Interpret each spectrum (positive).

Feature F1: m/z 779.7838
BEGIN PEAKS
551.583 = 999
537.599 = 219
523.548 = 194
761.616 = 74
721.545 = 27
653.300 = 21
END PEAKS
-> Ion formula probably C51H103O4+. A better scan would help confirm this. Much of the strong signal is not assigned to this ion. Retention 30.5 min.

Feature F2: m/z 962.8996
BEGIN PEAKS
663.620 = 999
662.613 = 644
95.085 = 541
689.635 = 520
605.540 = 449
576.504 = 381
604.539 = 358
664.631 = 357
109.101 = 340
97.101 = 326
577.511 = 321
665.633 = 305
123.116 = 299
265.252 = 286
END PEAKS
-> Ion formula probably C61H118NO6+. What was isolated is the M+2 isotope of that ion. Retention 30.5 min.

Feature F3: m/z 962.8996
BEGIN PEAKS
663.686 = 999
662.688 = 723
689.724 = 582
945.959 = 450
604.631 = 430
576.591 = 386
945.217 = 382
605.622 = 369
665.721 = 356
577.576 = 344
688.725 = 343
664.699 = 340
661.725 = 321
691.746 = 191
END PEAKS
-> Ion formula probably C61H118NO6+. What was isolated is the M+2 isotope of that ion. Retention 30.5 min.

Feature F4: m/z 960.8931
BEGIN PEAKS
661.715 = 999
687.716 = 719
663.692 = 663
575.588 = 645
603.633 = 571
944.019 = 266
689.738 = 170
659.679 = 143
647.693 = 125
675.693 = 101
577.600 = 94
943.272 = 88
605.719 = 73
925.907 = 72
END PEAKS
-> Ion formula probably C61H118NO6+. Retention 30.6 min.

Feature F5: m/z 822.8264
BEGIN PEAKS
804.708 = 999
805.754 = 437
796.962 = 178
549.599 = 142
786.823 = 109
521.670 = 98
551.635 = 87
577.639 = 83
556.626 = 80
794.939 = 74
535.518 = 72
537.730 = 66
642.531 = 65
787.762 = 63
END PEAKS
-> Ion formula probably C53H108NO4+. A better scan would help confirm this. Retention 30.6 min.

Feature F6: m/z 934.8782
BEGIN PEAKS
661.631 = 999
577.555 = 806 = C38H73O3+
635.619 = 731
663.626 = 386 = C43H83O4+
549.487 = 320 = C35H65O4+
633.650 = 269 = C43H85O2+
605.664 = 259
649.761 = 162
917.851 = 148 = C59H113O6+
916.725 = 127
563.557 = 103
675.667 = 98 = C45H87O3+
689.778 = 88
621.605 = 80
END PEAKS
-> The ion is C59H116NO6+. Class: Glycerolipids. Retention 30.6 min.

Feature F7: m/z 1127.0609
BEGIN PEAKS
95.085 = 999 = C7H11+
121.101 = 665 = C9H13+
109.101 = 601 = C8H13+
123.117 = 555 = C9H15+
107.084 = 506 = C8H11+
135.117 = 439 = C10H15+
149.132 = 425 = C11H17+
93.069 = 332 = C7H9+
161.133 = 331
119.086 = 320 = C9H11+
137.131 = 251 = C10H17+
175.146 = 234
667.984 = 219
163.149 = 218
END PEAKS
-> Ion formula probably C80H136NO+. Retention 30.6 min.
Structure candidates for C80H132O [M+NH4]+, most likely first: Dolichol-16, CC(C)=CCCC(C)=CCCC(C)=CCCC(C)=CCCC(C)=CCCC(C)=CCCC(C)=CCCC(C)=CCCC(C)=CCCC(C)=CCCC(C)=CCCC(C)=CCCC(C)=CCCC(C)=CCCC(C)=CCCC(C)CCO: 0.29 | something else: 0.71

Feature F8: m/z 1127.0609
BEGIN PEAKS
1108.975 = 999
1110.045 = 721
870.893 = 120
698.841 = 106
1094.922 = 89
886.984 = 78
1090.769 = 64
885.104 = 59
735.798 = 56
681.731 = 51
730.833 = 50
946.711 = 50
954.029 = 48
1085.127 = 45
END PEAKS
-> Ion formula probably C73H140NO6+. A better scan would help confirm this. Retention 30.6 min.

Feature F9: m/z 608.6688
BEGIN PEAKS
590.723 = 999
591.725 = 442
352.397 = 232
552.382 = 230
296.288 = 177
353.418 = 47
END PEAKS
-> Reads as inorganic or metal-containing ion. A better scan would help confirm this. Retention 30.6 min.

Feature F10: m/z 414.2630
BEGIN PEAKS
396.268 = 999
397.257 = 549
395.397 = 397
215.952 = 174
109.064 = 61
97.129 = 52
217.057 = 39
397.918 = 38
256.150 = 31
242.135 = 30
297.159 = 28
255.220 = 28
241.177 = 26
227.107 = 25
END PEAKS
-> The ion is C25H36NO4+. A better scan would help confirm this. Much of the strong signal is not assigned to this ion. Retention 30.6 min.

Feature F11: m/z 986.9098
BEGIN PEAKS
689.641 = 999 = C45H85O4+
601.552 = 898 = C40H73O3+
687.685 = 775
969.890 = 586
675.635 = 247
659.644 = 185
968.841 = 158
603.657 = 119
673.663 = 82
951.947 = 81
645.634 = 79
715.764 = 77 = C50H99O+
631.695 = 68
661.695 = 68
END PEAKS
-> Ion formula probably C63H120NO6+. A better scan would help confirm this. Retention 30.6 min.

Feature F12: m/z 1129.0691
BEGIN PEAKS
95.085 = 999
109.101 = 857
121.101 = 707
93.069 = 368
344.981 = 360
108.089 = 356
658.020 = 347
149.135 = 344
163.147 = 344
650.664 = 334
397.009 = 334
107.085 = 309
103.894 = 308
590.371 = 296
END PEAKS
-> Ion formula probably C73H140NO6+. What was isolated is the M+2 isotope of that ion. Retention 30.6 min.

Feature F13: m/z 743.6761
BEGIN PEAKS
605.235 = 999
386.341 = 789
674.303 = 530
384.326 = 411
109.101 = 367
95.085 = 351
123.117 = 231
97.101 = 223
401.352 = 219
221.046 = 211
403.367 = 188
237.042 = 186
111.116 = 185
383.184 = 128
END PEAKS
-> Low-mass fragments fit 123.117 C9H15+, 111.116 C8H15+, 109.101 C8H13+, 97.101 C7H13+, 95.085 C7H11+. Retention 30.7 min.

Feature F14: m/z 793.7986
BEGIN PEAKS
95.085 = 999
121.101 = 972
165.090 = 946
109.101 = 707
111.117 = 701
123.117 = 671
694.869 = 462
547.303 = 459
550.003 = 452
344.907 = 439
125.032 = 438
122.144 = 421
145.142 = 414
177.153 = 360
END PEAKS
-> Ion formula probably C52H105O4+. A better scan would help confirm this. Retention 30.7 min.

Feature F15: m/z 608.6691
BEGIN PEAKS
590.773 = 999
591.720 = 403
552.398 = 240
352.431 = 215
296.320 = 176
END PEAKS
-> Reads as inorganic or metal-containing ion. Retention 30.8 min.

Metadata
Source given for the study: soil microbial community
Mass spectrometer: LTQ Orbitrap Velos Pro
Sample: method: LC-MS/MS positive mode, reversed-phase lipidomics; time: 180 min after wet-up; material: arid grassland soil; treatment: rewetting with water to 19% gravimetric water
Title: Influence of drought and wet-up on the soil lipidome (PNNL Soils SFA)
Tags: soil lipidomics, drought, wet-up
Repository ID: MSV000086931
